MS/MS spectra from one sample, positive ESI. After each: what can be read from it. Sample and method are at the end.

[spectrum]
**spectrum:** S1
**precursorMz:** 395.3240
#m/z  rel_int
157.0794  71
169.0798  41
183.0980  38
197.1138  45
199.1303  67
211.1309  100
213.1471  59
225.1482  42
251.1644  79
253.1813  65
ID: Formula: undetermined. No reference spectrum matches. RT = 352 s

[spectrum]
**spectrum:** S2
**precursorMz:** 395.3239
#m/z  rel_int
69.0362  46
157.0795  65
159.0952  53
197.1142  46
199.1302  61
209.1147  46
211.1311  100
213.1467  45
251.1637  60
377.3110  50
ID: Formula: undetermined. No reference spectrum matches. RT = 393 s

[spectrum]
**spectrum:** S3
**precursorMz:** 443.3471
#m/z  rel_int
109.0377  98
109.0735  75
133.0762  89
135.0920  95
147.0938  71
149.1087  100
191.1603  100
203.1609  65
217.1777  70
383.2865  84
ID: By mass alone: 135.0920 C8H11N2+, 133.0762 C8H9N2+. Formula: undetermined. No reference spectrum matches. RT = 382 s

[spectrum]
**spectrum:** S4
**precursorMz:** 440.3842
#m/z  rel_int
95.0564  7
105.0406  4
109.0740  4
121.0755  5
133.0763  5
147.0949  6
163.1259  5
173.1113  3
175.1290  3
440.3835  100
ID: By mass alone: 133.0763 C8H9N2+. Formula: undetermined. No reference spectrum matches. RT = 343 s

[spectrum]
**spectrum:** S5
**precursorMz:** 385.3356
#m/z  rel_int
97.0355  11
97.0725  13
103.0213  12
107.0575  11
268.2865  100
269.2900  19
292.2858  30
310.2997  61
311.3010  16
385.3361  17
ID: Formula: undetermined. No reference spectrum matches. RT = 328 s

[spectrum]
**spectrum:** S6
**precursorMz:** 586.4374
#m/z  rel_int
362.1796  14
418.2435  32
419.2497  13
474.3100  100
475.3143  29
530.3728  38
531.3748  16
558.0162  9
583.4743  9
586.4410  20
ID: Ion formula probably C36H61NO3P+. A better scan would help confirm this. RT = 475 s

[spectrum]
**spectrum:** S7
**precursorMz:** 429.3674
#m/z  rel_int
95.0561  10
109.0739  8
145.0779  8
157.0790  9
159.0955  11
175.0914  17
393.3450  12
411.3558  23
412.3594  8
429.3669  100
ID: Neutral losses: H2O to 411.3558, 2 H2O to 393.3450. Formula: undetermined. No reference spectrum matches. RT = 420 s

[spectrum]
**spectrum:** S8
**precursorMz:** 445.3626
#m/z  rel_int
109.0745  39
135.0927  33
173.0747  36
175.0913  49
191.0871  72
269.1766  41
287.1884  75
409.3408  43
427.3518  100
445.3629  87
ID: Neutral losses: H2O to 427.3518, 2 H2O to 409.3408. Formula: undetermined. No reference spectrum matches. RT = 331 s

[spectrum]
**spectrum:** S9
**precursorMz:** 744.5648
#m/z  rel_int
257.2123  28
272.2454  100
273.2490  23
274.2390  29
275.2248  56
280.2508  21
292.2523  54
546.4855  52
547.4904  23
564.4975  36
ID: Ion formula probably C41H78NO10+. RT = 382 s

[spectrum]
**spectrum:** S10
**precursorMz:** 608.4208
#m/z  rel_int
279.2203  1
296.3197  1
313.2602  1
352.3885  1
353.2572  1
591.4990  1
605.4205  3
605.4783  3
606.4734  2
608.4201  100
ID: Ion formula probably C36H60NNaO3P+. Another ion of the same compound would help confirm this. RT = 473 s

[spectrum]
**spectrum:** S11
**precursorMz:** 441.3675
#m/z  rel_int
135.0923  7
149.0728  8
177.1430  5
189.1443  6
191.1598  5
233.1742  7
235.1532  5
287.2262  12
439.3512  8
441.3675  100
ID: Formula: undetermined. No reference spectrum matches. RT = 398 s

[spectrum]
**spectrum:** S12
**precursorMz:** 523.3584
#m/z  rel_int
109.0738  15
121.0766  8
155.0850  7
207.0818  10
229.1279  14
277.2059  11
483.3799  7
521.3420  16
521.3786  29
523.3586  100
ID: Formula: undetermined. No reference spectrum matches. RT = 381 s

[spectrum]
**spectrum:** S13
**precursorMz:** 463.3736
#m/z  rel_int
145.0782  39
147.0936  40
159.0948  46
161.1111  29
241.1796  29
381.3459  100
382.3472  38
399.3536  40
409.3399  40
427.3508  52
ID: Neutral losses: 2 H2O to 427.3508, 3 H2O to 409.3399. Formula: undetermined. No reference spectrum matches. RT = 395 s

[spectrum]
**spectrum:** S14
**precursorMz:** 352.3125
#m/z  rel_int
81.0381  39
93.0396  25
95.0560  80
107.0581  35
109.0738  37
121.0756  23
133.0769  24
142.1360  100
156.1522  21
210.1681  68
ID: By mass alone: 121.0756 C7H9N2+. Formula: undetermined. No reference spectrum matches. RT = 344 s

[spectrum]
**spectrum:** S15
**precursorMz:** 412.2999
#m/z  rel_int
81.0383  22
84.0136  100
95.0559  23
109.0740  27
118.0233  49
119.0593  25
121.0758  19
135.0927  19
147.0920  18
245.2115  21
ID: By mass alone: 147.0920 C9H11N2+, 121.0758 C7H9N2+. Formula: undetermined. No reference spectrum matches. RT = 351 s

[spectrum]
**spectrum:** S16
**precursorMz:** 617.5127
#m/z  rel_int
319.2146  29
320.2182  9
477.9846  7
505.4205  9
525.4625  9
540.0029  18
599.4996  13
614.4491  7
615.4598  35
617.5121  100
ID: Neutral losses: H2O to 599.4996. Formula: undetermined. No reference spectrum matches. RT = 409 s

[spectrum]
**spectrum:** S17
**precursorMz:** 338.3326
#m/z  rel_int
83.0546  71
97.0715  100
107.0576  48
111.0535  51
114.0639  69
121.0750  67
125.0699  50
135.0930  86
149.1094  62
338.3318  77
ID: Formula: undetermined. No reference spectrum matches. RT = 407 s

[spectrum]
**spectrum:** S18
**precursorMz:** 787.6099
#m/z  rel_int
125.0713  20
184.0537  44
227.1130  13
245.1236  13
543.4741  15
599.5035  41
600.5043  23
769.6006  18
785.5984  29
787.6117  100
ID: By mass alone: 125.0713 C6H9N2O+. Formula: undetermined. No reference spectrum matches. RT = 425 s

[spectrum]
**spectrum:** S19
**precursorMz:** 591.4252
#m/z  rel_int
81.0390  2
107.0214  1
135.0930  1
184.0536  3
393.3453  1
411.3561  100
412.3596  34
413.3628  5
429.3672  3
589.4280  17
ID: Ion formula probably C35H59O7+. A better scan would help confirm this. Much of the strong signal is not assigned to this ion. RT = 360 s

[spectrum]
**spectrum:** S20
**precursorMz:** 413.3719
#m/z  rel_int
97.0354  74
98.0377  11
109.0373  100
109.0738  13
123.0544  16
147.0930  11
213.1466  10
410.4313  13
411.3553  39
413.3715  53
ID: Formula: undetermined. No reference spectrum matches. RT = 477 s

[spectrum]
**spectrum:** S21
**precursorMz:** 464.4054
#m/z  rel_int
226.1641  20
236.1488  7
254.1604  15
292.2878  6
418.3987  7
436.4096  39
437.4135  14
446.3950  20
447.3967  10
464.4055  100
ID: Neutral losses: H2O to 446.3950, CO to 436.4096, CH2O2 to 418.3987. Formula: undetermined. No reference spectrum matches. RT = 434 s

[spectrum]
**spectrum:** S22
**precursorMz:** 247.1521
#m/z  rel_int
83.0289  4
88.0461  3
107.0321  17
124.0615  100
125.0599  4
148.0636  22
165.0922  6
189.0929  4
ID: Formula: undetermined. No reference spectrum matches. RT = 481 s

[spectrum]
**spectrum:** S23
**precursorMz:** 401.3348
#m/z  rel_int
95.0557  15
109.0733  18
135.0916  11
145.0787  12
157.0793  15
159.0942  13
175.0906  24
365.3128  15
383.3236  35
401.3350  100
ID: Neutral losses: H2O to 383.3236, 2 H2O to 365.3128. By mass alone: 135.0916 C8H11N2+. Formula: undetermined. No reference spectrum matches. RT = 398 s

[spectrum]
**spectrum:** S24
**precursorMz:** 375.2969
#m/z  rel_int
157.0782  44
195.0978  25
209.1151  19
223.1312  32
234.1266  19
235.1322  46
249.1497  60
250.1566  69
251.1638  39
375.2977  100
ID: Formula: undetermined. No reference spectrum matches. RT = 388 s

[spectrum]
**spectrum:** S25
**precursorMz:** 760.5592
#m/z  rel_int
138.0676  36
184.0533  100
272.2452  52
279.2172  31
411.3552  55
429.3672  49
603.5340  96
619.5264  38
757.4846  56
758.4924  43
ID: Formula: undetermined. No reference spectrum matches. RT = 384 s

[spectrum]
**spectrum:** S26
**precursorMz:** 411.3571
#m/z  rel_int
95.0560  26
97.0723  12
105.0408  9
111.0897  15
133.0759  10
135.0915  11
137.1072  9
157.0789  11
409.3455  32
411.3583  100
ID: By mass alone: 137.1072 C8H13N2+, 135.0915 C8H11N2+, 133.0759 C8H9N2+. Formula: undetermined. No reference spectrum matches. RT = 447 s

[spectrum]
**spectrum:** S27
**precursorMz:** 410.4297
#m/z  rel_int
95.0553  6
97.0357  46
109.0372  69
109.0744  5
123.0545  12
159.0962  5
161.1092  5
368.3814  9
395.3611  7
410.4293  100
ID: Neutral losses: C3H6 to 368.3814. Formula: undetermined. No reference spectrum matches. RT = 487 s

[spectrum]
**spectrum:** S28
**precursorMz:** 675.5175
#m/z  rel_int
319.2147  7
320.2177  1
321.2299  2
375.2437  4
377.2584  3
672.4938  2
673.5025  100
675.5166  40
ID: Ion formula probably C39H72NaO7+. RT = 413 s

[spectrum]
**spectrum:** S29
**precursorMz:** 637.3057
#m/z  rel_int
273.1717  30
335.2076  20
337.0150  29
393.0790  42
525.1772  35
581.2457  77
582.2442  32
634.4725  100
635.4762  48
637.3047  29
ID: Formula: undetermined. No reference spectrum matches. RT = 369 s

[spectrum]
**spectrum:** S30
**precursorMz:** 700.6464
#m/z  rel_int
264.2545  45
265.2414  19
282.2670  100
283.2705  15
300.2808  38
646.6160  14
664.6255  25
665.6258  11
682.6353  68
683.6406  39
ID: Ion formula probably C42H86NO6+. A better scan would help confirm this. RT = 438 s

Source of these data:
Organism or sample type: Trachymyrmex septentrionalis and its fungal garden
MS platform: impact HD
Chamber: top
Latitude and longitude as deposited: 39.71 N, 74.56 W
Extract: dichloromethane:methanol 2:1
Material: fungus garden
Data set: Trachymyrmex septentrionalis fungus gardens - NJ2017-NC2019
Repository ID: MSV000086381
